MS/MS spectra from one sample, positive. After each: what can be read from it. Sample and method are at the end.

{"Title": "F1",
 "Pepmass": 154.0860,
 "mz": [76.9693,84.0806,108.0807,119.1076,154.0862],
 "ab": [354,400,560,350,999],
 "annotation": ["","C5H10N+ (loss of C3H2O2)","C7H10N+ (loss of CH2O2)","","precursor"]}
Likely formula C8H11NO2 ([M+H]+, ion C8H12NO2+). Estimated probability 0.75. tR 1175 s. Collision energy 50.
Candidates for C8H11NO2 [M+H]+, with the chance of each: 1-azabicyclo[4.1.0]heptane-7,7-dicarbaldehyde, O=CC1(C=O)C2CCCCN21 0.10; none of these 0.90

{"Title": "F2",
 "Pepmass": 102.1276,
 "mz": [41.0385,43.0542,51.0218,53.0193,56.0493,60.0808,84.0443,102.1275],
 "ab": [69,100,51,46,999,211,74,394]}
The ion is C6H16N+. tR 1175 s. Collision energy 50.

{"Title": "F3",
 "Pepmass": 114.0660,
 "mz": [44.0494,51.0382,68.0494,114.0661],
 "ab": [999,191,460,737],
 "annotation": ["C2H6N+ (loss of C2H2N2O)","","","precursor"]}
Likely formula C4H7N3O ([M+H]+, ion C4H8N3O+). Estimated probability 0.89. The spectrum may be mixed. tR 1176 s. Collision energy 50.
Candidates for C4H7N3O [M+H]+, with the chance of each: Creatinine, CN1CC(=O)NC1=N 0.34; none of these 0.66

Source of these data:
Instrument: Thermo Orbitrap Exploris 240
Run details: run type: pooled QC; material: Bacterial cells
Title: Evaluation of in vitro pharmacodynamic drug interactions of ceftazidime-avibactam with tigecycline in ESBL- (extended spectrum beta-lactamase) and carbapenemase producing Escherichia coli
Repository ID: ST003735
